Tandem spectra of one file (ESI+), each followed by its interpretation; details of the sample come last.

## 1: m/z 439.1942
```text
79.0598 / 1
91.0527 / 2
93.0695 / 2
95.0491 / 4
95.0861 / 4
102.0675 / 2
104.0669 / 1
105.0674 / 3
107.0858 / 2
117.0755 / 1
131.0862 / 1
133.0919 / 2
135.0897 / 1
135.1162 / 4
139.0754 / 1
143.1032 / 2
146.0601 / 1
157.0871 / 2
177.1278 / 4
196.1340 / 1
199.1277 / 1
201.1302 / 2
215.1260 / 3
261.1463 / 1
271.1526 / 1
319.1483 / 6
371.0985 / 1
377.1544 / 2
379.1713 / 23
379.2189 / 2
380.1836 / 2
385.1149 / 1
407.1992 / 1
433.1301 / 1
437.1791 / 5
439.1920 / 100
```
Best ion formula, uncertain: C20H32NaO9+. Estimated probability 0.84. RT = 3.0 min.
Peaks:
93.0695: C7H9+
95.0491: C6H7O+
95.0861: C7H11+
107.0858: C8H11+
131.0862: C10H11+
135.1162: C10H15+
139.0754: C8H11O2+
177.1278: C12H17O+
215.1260: C9H20NaO4+
261.1463: C14H22NaO3+
377.1544: C18H26NaO7+ (C2H6O2 lost)
379.1713: C18H28NaO7+ (C2H4O2 lost)
380.1836: C20H28O7+•
439.1920: C20H32NaO9+ precursor

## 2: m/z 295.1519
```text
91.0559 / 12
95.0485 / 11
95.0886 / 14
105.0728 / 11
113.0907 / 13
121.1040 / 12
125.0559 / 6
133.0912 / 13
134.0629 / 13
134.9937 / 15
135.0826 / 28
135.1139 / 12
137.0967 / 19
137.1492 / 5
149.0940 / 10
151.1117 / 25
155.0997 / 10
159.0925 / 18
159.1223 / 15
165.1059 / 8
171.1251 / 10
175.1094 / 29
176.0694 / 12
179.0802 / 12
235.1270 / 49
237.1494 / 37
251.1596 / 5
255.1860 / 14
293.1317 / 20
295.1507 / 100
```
The ion is C14H24NaO5+. This scan alone may not settle the call. RT = 3.0 min

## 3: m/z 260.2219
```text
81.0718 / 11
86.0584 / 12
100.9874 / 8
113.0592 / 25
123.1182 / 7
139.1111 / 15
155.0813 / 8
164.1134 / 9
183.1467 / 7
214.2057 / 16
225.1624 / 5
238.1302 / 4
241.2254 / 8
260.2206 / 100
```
Best ion formula, uncertain: C14H30NO3+. RT = 3.0 min

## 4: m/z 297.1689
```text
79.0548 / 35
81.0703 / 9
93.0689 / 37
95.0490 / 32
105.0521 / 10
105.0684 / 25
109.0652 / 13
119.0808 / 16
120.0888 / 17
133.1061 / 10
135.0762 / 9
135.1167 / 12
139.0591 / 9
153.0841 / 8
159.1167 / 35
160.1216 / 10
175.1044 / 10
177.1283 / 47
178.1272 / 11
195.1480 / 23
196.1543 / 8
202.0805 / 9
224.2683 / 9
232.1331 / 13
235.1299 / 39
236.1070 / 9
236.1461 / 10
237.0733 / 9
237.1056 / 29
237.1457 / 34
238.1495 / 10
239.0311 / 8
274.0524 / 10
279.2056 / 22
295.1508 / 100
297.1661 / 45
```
Best ion formula, uncertain: C16H25O5+. RT = 3.1 min

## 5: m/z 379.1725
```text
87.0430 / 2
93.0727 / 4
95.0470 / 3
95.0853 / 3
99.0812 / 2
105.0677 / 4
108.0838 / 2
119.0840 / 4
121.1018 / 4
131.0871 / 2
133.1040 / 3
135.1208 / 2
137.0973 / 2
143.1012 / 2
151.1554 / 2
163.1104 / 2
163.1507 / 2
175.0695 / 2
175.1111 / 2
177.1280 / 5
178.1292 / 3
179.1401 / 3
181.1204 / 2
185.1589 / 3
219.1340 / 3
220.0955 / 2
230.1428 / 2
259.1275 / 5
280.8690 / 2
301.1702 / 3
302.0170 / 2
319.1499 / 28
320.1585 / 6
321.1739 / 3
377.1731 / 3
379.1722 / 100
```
Best ion formula, uncertain: C18H28NaO7+. Estimated probability 0.86. RT = 3.1 min.
Peaks:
87.0430: C4H7O2+
95.0470: C4H8NaO+
95.0853: C7H11+
99.0812: C6H11O+
121.1018: C9H13+
175.1111: C12H15O+
177.1280: C12H17O+
179.1401: C10H20NaO+
181.1204: C9H18NaO2+
219.1340: C12H20NaO2+
319.1499: C16H24NaO5+ (C2H4O2 lost)
320.1585: C16H25NaO5+•
379.1722: C18H28NaO7+ precursor

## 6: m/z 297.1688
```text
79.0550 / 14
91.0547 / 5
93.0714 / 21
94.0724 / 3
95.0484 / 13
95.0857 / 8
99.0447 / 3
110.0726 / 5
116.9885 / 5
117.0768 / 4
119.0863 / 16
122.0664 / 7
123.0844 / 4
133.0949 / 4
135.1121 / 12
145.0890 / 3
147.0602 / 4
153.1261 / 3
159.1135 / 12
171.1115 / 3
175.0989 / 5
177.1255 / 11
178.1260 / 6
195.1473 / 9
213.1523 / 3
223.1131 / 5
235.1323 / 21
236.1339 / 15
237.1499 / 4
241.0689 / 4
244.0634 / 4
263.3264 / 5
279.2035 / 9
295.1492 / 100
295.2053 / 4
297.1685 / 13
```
Best ion formula, uncertain: C16H25O5+. This scan alone may not settle the call. Much of the strong signal is not assigned to this ion. RT = 3.1 min

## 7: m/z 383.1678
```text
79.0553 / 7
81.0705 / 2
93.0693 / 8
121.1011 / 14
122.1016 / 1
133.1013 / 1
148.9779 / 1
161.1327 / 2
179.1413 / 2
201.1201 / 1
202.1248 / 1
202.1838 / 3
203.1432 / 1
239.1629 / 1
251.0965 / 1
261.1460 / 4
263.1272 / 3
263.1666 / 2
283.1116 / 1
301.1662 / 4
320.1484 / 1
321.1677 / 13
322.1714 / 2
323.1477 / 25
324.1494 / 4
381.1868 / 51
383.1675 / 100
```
Likely formula C17H28O8 ([M+Na]+, ion C17H28NaO8+). Class: Carboxylic acids and derivatives. Estimated probability 0.97. RT = 3.1 min.
Possible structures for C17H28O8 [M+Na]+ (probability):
4,6,8-triacetyloxynonan-2-yl acetate, CC(=O)OC(C)CC(CC(CC(C)OC(C)=O)OC(C)=O)OC(C)=O, p=25%
[5-acetyloxy-3,3-bis(2-acetyloxyethyl)pentyl] acetate, CC(=O)OCCC(CCOC(C)=O)(CCOC(C)=O)CCOC(C)=O, p=23%
[(2R,3R,4R,5S)-3,4,5-triacetyloxynonan-2-yl] acetate, CCCCC(OC(C)=O)C(OC(C)=O)C(OC(C)=O)C(C)OC(C)=O, p=8%
other, p=44%
Peaks:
93.0693: C7H9+
121.1011: C9H13+
161.1327: C12H17+
261.1460: C14H22NaO3+
263.1272: C15H19O4+
301.1662: C15H25O6+ (C2H3NaO2 lost)
321.1677: C16H26NaO5+ (CH2O3 lost)
383.1675: C17H28NaO8+ precursor

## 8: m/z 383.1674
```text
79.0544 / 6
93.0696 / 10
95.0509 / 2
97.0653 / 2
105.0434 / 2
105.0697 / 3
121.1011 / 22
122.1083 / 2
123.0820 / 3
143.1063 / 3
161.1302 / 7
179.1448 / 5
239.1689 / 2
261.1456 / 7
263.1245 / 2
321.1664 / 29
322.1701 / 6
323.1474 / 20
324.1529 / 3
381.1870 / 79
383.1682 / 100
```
Likely formula C17H28O8 ([M+Na]+, ion C17H28NaO8+). Estimated probability 0.98. RT = 3.1 min.
Possible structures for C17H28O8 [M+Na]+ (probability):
4,6,8-triacetyloxynonan-2-yl acetate, CC(=O)OC(C)CC(CC(CC(C)OC(C)=O)OC(C)=O)OC(C)=O, p=25%
[5-acetyloxy-3,3-bis(2-acetyloxyethyl)pentyl] acetate, CC(=O)OCCC(CCOC(C)=O)(CCOC(C)=O)CCOC(C)=O, p=23%
[(2R,3R,4R,5S)-3,4,5-triacetyloxynonan-2-yl] acetate, CCCCC(OC(C)=O)C(OC(C)=O)C(OC(C)=O)C(C)OC(C)=O, p=8%
other, p=44%
Peaks:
79.0544: C6H7+
93.0696: C7H9+
121.1011: C9H13+
261.1456: C14H22NaO3+
321.1664: C16H26NaO5+ (CH2O3 lost)
323.1474: C15H24NaO6+ (C2H4O2 lost)
383.1682: C17H28NaO8+ precursor

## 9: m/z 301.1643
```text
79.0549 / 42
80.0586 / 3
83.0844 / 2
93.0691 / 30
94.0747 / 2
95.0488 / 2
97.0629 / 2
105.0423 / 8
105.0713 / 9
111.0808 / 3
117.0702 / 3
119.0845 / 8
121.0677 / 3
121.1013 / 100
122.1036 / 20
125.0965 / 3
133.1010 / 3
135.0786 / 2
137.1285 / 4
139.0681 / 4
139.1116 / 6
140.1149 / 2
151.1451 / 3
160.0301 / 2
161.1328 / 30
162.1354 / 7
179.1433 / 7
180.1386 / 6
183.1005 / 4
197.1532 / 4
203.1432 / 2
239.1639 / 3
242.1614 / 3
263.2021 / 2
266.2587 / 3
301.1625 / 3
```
Likely formula C15H24O6 ([M+H]+, ion C15H25O6+). Estimated probability 0.86. RT = 3.1 min.
Peaks:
79.0549: C6H7+
93.0691: C7H9+
119.0845: C9H11+
121.1013: C9H13+
139.1116: C9H15O+
161.1328: C12H17+
179.1433: C12H19O+
301.1625: C15H25O6+ precursor

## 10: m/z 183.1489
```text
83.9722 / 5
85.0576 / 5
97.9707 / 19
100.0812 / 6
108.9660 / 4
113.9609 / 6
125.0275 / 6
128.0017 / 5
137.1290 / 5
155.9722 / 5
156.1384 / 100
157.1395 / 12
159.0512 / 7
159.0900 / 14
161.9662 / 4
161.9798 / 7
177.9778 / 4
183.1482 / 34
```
Likely formula C10H18N2O ([M+H]+, ion C10H19N2O+). This scan alone may not settle the call. Estimated probability 0.80. RT = 3.1 min.
Peaks:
156.1384: C9H18NO+ (HCN lost)
183.1482: C10H19N2O+ precursor

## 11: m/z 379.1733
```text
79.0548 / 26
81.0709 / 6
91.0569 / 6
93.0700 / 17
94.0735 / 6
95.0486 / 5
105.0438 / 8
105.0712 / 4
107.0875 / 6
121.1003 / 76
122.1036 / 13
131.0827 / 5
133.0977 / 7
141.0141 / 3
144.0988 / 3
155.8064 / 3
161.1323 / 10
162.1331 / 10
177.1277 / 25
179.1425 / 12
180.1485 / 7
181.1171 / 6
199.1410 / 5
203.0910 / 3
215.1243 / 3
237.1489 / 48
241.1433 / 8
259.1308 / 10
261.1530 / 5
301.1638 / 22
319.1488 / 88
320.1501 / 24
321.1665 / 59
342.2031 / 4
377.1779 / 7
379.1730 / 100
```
Likely formula C18H28O7 ([M+Na]+, ion C18H28NaO7+). Class: Carboxylic acids and derivatives. Estimated probability 0.96. RT = 3.1 min.
Peaks:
79.0548: C6H7+
93.0700: C7H9+
95.0486: C6H7O+
121.1003: C9H13+
161.1323: C12H17+
177.1277: C12H17O+
179.1425: C12H19O+
237.1489: C14H21O3+
241.1433: C13H21O4+
259.1308: C14H20NaO3+
321.1665: C16H26NaO5+ (C2H2O2 lost)
379.1730: C18H28NaO7+ precursor

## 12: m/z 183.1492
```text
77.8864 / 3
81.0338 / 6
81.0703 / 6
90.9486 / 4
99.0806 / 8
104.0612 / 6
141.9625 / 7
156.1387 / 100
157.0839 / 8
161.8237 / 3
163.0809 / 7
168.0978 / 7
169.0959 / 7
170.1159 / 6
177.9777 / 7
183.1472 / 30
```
Likely formula C10H18N2O ([M+H]+, ion C10H19N2O+). Estimated probability 0.81. RT = 3.1 min.
Peaks:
81.0338: C5H5O+
81.0703: C6H9+
99.0806: C6H11O+ (C4H8N2 lost)
156.1387: C9H18NO+ (HCN lost)
183.1472: C10H19N2O+ precursor

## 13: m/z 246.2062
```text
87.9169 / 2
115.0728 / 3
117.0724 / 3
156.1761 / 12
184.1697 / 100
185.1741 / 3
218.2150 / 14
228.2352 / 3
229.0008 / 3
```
Likely formula C13H27NO3 ([M+H]+, ion C13H28NO3+). This scan alone may not settle the call. Estimated probability 0.79. RT = 3.1 min.
Peaks:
184.1697: C11H22NO+ (C2H6O2 lost)

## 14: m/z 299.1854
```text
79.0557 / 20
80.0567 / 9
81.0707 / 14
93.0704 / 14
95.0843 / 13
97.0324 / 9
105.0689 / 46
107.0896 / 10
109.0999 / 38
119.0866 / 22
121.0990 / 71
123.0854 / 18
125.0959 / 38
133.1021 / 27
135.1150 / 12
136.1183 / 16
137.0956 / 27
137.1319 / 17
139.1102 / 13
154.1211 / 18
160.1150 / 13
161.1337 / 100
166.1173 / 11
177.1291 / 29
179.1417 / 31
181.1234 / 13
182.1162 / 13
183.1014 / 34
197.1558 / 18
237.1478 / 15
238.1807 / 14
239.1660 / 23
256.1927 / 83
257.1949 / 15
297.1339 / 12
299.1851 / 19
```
Best ion formula, uncertain: C16H27O5+. This scan alone may not settle the call. RT = 3.1 min

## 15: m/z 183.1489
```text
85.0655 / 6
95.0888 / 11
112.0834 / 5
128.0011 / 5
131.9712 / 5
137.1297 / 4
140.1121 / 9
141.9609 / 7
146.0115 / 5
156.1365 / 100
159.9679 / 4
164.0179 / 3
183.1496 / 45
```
The ion is C10H19N2O+. This scan alone may not settle the call. Much of the strong signal is not assigned to this ion. RT = 3.2 min

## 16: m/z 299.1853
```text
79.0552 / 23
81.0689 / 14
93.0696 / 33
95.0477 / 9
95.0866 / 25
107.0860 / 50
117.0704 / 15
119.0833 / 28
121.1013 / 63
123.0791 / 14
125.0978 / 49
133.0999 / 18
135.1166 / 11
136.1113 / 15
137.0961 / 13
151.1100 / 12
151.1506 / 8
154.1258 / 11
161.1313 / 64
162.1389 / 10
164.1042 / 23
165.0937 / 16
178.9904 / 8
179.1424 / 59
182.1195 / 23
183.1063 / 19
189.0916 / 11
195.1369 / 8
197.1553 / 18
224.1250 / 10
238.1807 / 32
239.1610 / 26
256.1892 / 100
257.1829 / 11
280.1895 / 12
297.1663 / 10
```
Best ion formula, uncertain: C16H27O5+. RT = 3.2 min

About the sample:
Acquired on: maXis
This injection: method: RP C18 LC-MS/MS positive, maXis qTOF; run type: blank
Title: AMG 500 antibiotics 09222016
Accession: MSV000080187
